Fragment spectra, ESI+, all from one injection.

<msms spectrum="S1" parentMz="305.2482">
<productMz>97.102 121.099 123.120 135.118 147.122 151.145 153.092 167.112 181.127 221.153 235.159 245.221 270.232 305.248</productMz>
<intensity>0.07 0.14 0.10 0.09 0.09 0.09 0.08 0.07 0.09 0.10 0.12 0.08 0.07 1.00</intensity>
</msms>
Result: Ion formula C20H33O2+; adduct and structure open. Retention time: 426 s.

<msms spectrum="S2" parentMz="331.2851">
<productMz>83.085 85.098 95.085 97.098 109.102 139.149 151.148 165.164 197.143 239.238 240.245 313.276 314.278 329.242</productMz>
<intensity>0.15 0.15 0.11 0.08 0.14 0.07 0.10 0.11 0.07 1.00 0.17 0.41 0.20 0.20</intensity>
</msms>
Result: A weak lead: MG 16:0, C19H38O4, [M+H]+. Retention time: 422 s.
Fragment ions: 83.085 C6H11+; 95.085 C7H11+; 109.102 C8H13+; 139.149 C10H19+ (loss of C9H20O4); 151.148 C11H19+ (loss of C8H20O4); 165.164 C12H21+ (loss of C7H18O4); 239.238 C16H31O+ (loss of C3H8O3); 313.276 C19H37O3+ (loss of H2O)

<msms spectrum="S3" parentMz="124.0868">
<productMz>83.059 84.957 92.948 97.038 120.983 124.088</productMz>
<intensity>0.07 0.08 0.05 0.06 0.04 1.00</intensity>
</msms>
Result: Best ion formula, uncertain: C6H10N3+. Retention time: 434 s.

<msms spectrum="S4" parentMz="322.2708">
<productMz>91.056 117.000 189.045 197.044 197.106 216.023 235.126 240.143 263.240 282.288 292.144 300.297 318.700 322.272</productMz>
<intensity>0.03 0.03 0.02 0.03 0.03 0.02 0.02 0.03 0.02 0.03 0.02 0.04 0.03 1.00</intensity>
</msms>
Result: Ion formula C18H37NNaO2+; adduct and structure open. Another ion of the same compound would help confirm this. Retention time: 396 s.

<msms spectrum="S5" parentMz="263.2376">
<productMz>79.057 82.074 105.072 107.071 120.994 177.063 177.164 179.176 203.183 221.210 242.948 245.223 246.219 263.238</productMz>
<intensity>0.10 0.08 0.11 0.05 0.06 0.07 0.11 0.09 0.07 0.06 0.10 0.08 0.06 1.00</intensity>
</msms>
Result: Ion formula C18H31O+; adduct and structure open. This scan alone may not settle the call. Retention time: 429 s.

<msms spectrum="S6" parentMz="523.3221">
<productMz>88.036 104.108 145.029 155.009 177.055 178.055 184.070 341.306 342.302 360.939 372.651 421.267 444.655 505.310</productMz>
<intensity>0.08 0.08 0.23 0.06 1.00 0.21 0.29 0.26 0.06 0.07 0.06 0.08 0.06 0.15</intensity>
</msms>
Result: Neutral losses: H2O to 505.310. Low-mass fragments fit 104.108 C5H14NO+. No confident formula. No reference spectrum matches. Retention time: 384 s.

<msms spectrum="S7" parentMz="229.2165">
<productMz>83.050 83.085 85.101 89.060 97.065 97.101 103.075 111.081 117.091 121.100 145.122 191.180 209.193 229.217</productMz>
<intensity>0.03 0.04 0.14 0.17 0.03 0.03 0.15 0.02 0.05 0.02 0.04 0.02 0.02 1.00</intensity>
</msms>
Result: Probably FA 14:0, C14H28O2, as [M+H]+. Retention time: 409 s.
Fragment ions: 83.050 C5H7O+ (loss of C9H22O); 83.085 C6H11+ (loss of C8H18O2); 85.101 C6H13+ (loss of C8H16O2); 97.065 C6H9O+ (loss of C8H20O); 97.101 C7H13+ (loss of C7H16O2); 103.075 C5H11O2+ (loss of C9H18); 111.081 C7H11O+ (loss of C7H18O); 117.091 C6H13O2+ (loss of C8H16); 145.122 C8H17O2+ (loss of C6H12); 229.217 C14H29O2+ precursor

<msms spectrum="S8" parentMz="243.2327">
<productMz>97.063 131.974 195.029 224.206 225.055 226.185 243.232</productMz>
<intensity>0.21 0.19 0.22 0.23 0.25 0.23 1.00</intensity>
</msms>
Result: Best ion formula, uncertain: C15H31O2+. This scan alone may not settle the call. Retention time: 422 s.

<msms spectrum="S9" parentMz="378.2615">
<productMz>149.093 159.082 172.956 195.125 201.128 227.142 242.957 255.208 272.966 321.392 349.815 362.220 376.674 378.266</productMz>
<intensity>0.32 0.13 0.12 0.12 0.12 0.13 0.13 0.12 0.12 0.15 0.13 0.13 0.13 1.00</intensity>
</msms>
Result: Best ion formula, uncertain: C22H36NO4+. This scan alone may not settle the call. Retention time: 399 s.

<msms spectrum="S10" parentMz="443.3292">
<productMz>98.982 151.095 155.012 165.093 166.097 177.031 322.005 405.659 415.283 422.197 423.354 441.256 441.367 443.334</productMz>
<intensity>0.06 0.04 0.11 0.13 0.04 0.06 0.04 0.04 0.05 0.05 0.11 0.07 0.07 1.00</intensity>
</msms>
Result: No confident formula. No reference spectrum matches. Retention time: 393 s.

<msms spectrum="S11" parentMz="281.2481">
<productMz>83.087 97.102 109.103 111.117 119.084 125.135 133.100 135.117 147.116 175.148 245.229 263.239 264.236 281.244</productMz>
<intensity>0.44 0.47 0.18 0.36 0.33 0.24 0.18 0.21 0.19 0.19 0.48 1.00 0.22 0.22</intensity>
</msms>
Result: Likely formula C18H32O2 ([M+H]+, ion C18H33O2+). Retention time: 429 s.
Fragment ions: 83.087 C6H11+ (loss of C12H22O2); 97.102 C7H13+ (loss of C11H20O2); 111.117 C8H15+ (loss of C10H18O2); 133.100 C10H13+ (loss of C8H20O2); 135.117 C10H15+ (loss of C8H18O2); 147.116 C11H15+ (loss of C7H18O2); 263.239 C18H31O+ (loss of H2O)

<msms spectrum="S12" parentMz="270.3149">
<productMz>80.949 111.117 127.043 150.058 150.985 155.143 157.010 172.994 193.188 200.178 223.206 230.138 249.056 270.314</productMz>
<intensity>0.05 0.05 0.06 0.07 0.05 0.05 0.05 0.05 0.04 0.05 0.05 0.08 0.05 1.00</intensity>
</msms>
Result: Best ion formula, uncertain: C18H40N+. This scan alone may not settle the call. Retention time: 392 s.

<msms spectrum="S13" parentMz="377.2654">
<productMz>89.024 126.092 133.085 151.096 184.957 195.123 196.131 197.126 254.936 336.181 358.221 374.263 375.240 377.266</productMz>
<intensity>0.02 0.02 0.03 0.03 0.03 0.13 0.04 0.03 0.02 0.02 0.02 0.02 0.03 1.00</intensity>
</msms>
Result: Best ion formula, uncertain: C21H38NaO4+. This scan alone may not settle the call. Retention time: 404 s.

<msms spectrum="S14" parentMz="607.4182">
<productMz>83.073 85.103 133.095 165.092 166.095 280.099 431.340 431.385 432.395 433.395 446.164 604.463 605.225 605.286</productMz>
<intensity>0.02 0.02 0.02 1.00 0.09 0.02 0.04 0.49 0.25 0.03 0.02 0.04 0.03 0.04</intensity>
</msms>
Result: Best ion formula, uncertain: C35H59O8+. This scan alone may not settle the call. Retention time: 412 s.

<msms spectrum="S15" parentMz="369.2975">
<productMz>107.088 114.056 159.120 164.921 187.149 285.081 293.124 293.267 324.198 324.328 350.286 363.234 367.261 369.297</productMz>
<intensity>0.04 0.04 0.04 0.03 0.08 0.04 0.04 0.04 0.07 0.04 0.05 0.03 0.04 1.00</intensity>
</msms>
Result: Best ion formula, uncertain: C22H41O4+. This scan alone may not settle the call. Retention time: 427 s.

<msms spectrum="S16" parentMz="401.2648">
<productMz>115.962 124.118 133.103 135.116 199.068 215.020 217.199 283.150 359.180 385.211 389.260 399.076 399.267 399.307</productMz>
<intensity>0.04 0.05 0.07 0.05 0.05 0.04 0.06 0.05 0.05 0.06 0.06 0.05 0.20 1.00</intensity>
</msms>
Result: Ion formula C23H38NaO4+; adduct and structure open. Another ion of the same compound would help confirm this. Much of the strong signal is not assigned to this ion. Retention time: 402 s.

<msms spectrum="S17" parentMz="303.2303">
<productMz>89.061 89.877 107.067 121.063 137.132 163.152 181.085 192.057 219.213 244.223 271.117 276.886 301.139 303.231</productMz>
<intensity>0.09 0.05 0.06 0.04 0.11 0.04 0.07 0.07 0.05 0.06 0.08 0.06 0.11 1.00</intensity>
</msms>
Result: Best ion formula, uncertain: C20H31O2+. This scan alone may not settle the call. Retention time: 429 s.

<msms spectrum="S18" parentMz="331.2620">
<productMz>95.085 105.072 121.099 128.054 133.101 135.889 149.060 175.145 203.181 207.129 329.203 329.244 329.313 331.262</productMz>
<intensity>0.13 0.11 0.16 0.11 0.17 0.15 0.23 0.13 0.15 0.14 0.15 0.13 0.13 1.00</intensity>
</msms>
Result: Best ion formula, uncertain: C22H35O2+. Retention time: 431 s.

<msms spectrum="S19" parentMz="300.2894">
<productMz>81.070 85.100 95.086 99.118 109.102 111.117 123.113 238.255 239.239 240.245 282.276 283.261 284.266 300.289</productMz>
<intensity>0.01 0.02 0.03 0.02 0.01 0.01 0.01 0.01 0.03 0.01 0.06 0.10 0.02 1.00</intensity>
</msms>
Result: Ion formula C18H38NO2+; adduct and structure open. This scan alone may not settle the call. Retention time: 396 s.

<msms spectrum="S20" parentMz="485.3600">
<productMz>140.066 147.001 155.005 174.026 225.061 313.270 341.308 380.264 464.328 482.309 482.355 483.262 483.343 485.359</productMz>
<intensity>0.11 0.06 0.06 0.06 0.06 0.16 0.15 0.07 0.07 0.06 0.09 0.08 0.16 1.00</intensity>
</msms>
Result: Best ion formula, uncertain: C31H49O4+. This scan alone may not settle the call. Retention time: 410 s.

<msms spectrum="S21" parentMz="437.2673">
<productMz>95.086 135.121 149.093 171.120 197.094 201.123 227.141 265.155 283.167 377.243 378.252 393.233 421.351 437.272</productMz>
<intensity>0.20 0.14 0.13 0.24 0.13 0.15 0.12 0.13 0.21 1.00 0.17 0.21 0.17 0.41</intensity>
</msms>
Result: Best ion formula, uncertain: C26H38NaO4+. Class: Steroids and steroid derivatives. Retention time: 400 s.
Fragment ions: 95.086 C7H11+; 149.093 C8H14NaO+; 197.094 C12H14NaO+; 265.155 C17H22NaO+ (loss of C9H16O3); 283.167 C17H24NaO2+ (loss of C9H14O2); 377.243 C24H34NaO2+ (loss of C2H4O2)

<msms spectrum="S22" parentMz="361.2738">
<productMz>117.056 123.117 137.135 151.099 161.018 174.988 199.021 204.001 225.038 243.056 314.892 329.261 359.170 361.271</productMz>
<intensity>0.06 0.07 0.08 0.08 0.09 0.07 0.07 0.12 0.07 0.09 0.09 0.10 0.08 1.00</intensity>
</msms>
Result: Best ion formula, uncertain: C21H38NaO3+. Another ion of the same compound would help confirm this. Retention time: 425 s.

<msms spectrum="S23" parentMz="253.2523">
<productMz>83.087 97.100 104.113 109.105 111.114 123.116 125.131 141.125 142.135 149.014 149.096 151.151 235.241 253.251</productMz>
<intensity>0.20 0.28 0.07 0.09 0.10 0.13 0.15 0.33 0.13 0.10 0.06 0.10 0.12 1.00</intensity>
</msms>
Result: Best ion formula, uncertain: C17H33O+. Retention time: 389 s.

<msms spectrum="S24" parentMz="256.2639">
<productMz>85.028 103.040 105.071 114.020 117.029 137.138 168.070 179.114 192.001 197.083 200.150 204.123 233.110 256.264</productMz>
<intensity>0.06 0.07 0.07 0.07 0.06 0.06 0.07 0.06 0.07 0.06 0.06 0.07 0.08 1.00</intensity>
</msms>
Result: Best ion formula, uncertain: C16H34NO+. This scan alone may not settle the call. Retention time: 414 s.

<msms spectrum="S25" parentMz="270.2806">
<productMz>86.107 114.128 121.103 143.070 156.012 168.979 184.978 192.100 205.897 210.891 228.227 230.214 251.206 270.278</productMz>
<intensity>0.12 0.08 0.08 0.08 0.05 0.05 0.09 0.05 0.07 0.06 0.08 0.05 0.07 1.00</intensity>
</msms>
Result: Best ion formula, uncertain: C17H36NO+. This scan alone may not settle the call. Retention time: 431 s.

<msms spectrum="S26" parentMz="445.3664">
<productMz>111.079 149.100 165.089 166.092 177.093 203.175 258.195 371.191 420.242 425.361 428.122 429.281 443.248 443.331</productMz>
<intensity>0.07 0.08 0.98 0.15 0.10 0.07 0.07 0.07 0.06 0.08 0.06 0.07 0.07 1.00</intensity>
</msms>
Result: Best ion formula, uncertain: C29H49O3+. Much of the strong signal is not assigned to this ion. Retention time: 391 s.

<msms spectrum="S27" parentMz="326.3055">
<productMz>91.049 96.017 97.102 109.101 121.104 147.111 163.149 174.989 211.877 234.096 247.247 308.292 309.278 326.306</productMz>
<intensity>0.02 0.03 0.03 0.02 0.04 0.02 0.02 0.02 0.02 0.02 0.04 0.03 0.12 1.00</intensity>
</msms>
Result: Ion formula C20H40NO2+; adduct and structure open. Retention time: 406 s.

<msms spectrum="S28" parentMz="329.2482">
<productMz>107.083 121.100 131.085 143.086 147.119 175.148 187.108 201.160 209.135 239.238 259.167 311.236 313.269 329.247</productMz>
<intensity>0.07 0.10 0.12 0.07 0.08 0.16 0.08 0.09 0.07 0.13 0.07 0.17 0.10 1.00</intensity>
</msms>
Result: Ion formula C22H33O2+; adduct and structure open. Retention time: 420 s.

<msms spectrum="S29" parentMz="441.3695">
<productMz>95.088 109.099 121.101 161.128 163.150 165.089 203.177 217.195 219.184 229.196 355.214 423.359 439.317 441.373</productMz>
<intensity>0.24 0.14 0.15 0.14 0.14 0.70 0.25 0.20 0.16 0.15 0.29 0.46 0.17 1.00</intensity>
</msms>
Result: Ion formula C30H49O2+; adduct and structure open. This scan alone may not settle the call. Much of the strong signal is not assigned to this ion. Retention time: 390 s.

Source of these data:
Sample origin: Homo sapiens
Mass spectrometer: impact
Sample: clinical group: healthy; time: day 6; material: feces; extract: ethanol-water (9:1); method: C18 reverse phase, ESI positive, Maxis Impact HD
Title: Malawi Legume Study
Repository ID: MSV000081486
